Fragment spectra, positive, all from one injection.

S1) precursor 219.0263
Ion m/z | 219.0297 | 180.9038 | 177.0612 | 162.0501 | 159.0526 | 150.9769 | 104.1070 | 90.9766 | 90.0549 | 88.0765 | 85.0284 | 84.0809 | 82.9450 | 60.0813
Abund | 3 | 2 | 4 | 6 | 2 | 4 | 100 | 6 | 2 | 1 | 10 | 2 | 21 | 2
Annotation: Tentative composition C6H12KO6+. This scan alone may not settle the call. Much of the strong signal is not assigned to this ion. Observed at 0.3 min.

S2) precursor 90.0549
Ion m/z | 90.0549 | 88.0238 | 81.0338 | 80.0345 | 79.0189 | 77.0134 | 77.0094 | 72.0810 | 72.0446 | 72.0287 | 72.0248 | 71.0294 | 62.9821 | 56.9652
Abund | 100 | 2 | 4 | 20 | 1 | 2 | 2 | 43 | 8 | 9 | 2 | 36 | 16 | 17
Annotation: The ion is C3H8NO2+. May be an in-source fragment. Much of the strong signal is not assigned to this ion. Observed at 0.3 min.

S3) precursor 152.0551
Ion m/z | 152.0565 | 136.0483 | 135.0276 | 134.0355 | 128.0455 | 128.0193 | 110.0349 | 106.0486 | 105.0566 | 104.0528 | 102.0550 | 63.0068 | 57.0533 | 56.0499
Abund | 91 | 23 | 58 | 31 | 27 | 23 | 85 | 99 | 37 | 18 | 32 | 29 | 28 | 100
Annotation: Tentative composition C5H12NO2S+. What was isolated is the M+2 isotope of that ion. Observed at 0.4 min.

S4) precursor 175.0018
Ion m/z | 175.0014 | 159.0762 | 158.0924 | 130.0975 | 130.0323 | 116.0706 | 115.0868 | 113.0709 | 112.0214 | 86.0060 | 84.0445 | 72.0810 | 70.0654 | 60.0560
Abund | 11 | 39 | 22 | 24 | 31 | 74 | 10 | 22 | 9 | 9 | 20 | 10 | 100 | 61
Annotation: Unassigned. Observed at 0.4 min.

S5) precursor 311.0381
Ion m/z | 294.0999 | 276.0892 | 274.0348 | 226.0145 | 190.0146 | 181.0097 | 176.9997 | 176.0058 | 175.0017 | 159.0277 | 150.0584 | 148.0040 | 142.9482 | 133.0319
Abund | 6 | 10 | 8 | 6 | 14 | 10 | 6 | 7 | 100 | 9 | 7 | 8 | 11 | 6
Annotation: Likely metal adduct ion. Observed at 0.4 min.

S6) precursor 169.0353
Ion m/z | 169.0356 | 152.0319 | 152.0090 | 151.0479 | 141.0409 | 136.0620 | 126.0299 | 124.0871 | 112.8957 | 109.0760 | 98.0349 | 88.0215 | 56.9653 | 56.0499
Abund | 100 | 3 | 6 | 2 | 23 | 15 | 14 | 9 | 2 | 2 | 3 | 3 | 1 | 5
label | C5H5N4O3+ precursor | C5H4N4O2+• | - | - | C4H5N4O2+ (loss of CO) | - | C4H4N3O2+ (loss of HNCO) | - | - | - | C3H4N3O+ (loss of C2HNO2) | - | - | -
Annotation: [M+H]+ of C5H4N4O3, probably Uric acid, O=c1[nH]c(=O)c2[nH]c(O)nc2[nH]1. Class: Imidazopyrimidines. Observed at 0.4 min.
Ranked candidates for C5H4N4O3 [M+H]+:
  Uric acid, O=c1[nH]c(=O)c2[nH]c(O)nc2[nH]1: 0.84
  none of these: 0.16

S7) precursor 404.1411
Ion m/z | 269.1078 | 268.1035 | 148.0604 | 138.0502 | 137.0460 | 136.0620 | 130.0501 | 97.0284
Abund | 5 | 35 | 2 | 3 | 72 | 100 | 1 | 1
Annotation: No annotation. Observed at 0.5 min.

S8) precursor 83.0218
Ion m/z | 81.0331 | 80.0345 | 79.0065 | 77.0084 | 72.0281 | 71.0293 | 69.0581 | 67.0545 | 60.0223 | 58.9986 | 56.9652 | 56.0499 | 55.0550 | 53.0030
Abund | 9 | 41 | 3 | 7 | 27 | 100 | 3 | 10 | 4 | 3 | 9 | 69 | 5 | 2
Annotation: Tentative composition CH4N2NaO+. Much of the strong signal is not assigned to this ion. Observed at 0.5 min.

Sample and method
Sample origin: Mus musculus
Mass spectrometer: Q-Exactive
Preparation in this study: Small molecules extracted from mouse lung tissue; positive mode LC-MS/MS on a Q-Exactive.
Run details: latitude and longitude as deposited: 32.84 N, 117.26 W; setting: On counter; treatment: air control; medium: high-fat diet; method: positive mode LC-MS/MS, Q-Exactive; time: 4 weeks; genotype: LDLR knockout; material: lung tissue
Title: Mouse Lung Tissue Extract
Repository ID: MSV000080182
